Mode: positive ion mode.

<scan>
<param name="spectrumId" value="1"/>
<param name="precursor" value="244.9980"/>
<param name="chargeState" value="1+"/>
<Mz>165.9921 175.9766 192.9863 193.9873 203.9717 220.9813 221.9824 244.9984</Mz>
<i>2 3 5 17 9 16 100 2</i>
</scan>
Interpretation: Reads as inorganic or metal-containing ion. Confidence 0.80. It comes off at 0.6 min.

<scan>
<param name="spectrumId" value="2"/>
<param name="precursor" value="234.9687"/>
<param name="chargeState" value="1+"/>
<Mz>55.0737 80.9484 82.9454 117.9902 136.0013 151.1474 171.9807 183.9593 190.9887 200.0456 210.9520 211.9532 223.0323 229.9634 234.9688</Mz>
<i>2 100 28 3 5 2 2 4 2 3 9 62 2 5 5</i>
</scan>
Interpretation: Reads as inorganic or metal-containing ion. Confidence 0.80. It comes off at 0.6 min.

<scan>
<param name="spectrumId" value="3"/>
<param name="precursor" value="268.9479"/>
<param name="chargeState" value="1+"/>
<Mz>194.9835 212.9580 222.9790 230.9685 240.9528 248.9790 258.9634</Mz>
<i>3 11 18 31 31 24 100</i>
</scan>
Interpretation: Reads as inorganic or metal-containing ion. Confidence 0.80. It comes off at 0.6 min.

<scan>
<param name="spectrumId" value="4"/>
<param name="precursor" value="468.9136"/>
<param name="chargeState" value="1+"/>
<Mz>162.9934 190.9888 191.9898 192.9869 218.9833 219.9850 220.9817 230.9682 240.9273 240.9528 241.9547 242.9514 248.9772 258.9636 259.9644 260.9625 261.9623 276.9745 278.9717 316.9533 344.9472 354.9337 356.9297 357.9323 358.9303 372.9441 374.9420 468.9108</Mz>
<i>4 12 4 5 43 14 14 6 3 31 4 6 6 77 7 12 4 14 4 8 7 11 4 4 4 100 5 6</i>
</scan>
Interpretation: Reads as inorganic or metal-containing ion. Confidence 0.80. It comes off at 0.6 min.

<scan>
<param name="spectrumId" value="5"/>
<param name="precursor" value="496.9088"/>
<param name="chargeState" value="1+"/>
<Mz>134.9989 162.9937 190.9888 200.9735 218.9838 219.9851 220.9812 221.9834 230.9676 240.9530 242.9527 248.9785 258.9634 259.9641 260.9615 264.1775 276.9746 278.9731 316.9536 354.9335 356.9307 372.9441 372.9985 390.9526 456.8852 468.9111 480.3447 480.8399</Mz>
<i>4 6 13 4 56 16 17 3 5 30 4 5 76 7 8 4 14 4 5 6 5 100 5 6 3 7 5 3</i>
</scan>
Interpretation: Reads as inorganic or metal-containing ion. Confidence 0.80. It comes off at 0.6 min.

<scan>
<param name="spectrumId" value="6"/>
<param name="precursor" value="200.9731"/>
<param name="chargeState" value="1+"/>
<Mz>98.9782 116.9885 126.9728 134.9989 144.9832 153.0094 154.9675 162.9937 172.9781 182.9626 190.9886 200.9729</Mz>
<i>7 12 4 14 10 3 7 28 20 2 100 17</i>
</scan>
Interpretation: Reads as calcium adduct ion (CaC8H3NO3+). Confidence 0.93. It comes off at 0.5 min.

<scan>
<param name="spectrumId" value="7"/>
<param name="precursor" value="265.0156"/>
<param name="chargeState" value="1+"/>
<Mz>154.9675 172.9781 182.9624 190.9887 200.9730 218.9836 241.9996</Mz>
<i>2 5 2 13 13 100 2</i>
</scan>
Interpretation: Reads as metal adduct ion. Confidence 0.66. It comes off at 0.5 min.

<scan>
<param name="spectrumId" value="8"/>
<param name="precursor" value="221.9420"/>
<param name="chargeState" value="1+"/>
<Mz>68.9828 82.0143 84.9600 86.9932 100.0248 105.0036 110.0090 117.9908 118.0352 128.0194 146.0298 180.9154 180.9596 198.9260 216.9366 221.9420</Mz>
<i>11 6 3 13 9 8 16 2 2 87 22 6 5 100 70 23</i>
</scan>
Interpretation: Reads as metal adduct ion. Confidence 0.58. It comes off at 0.6 min.

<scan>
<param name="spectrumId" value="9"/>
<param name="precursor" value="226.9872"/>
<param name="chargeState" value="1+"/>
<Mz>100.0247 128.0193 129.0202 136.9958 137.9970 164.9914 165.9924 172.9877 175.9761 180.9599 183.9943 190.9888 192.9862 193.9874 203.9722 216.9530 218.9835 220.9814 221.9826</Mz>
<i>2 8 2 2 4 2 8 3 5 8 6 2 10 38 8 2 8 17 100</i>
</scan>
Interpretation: Reads as inorganic or metal-containing ion. Confidence 0.80. It comes off at 0.6 min.

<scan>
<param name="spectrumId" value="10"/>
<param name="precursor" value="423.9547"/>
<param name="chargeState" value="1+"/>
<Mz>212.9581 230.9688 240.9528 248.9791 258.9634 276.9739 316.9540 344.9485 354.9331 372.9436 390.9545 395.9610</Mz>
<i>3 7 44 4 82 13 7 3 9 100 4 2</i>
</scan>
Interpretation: Reads as inorganic or metal-containing ion. Confidence 0.80. It comes off at 0.6 min.

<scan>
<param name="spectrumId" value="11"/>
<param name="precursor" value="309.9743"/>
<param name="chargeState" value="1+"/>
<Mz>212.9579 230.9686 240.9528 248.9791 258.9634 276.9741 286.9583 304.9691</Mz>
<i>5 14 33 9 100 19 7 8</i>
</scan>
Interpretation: Reads as inorganic or metal-containing ion. Confidence 0.80. It comes off at 0.6 min.

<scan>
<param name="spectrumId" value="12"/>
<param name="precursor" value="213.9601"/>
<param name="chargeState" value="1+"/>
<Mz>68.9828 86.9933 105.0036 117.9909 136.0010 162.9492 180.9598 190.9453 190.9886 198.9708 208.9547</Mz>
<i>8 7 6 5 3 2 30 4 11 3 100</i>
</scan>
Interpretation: Reads as inorganic or metal-containing ion. Confidence 0.80. It comes off at 0.6 min.

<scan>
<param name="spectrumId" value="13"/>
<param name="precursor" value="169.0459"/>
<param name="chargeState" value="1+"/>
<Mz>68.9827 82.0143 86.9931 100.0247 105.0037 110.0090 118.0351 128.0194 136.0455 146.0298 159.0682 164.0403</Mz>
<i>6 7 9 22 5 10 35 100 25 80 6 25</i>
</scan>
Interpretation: Reads as magnesium adduct ion (MgC5H9N2O3+). Confidence 0.93. It comes off at 0.6 min.

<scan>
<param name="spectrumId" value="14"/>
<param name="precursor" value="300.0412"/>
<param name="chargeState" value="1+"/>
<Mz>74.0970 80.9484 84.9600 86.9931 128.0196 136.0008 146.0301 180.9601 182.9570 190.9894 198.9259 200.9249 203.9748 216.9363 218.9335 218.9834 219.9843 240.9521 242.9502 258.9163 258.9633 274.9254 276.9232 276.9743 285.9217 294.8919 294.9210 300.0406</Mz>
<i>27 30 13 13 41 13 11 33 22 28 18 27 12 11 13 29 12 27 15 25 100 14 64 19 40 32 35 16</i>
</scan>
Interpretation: Reads as inorganic or metal-containing ion. Confidence 0.80. It comes off at 0.6 min.

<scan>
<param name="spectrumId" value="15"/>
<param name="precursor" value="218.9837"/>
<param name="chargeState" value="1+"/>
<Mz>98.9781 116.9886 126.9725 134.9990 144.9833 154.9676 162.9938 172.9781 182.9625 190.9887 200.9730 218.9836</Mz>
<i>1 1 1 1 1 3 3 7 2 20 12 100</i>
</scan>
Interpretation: Ion formula probably C7H4N2NaO3S+. The call may need more than this one scan. Confidence 0.69. It comes off at 0.5 min.
Peaks:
- 134.9990 C4H4N2NaS+ (C3O3 lost)
- 162.9938 C5H4N2NaOS+ (C2O2 lost)
- 190.9887 C6H4N2NaO2S+ (CO lost)
- 218.9836 C7H4N2NaO3S+ (precursor)

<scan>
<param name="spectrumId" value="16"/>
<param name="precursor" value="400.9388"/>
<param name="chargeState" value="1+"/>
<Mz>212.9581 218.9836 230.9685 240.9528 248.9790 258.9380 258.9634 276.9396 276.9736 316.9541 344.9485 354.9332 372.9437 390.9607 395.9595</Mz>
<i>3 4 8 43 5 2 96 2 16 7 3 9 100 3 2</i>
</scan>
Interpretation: Reads as inorganic or metal-containing ion. Confidence 0.80. It comes off at 0.6 min.

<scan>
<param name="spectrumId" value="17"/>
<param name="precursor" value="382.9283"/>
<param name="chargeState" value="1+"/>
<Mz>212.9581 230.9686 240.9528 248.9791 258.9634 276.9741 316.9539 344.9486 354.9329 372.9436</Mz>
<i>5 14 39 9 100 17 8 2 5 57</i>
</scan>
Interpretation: Reads as inorganic or metal-containing ion. Confidence 0.80. It comes off at 0.6 min.

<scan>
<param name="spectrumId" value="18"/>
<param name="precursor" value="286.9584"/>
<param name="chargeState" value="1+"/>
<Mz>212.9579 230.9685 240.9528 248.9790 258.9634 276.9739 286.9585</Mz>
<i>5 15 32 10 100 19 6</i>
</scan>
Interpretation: Reads as inorganic or metal-containing ion. Confidence 0.80. It comes off at 0.6 min.

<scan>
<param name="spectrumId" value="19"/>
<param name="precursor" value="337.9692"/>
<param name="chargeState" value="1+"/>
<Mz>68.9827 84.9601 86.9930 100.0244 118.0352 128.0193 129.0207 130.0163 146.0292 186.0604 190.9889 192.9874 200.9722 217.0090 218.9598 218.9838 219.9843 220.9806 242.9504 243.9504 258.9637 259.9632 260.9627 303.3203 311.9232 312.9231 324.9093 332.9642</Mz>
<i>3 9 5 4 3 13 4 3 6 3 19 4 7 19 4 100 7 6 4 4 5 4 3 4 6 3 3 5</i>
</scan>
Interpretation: Reads as inorganic or metal-containing ion. Confidence 0.80. It comes off at 0.6 min.

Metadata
Source given for the study: environmental samples
Instrument: Q Exactive
Preparation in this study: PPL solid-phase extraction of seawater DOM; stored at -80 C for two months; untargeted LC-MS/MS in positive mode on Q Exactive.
Sample: material: seawater dissolved organic matter (PPL extract); setting: CTD cast seawater; method: LC-MS/MS positive mode, Q Exactive
Study: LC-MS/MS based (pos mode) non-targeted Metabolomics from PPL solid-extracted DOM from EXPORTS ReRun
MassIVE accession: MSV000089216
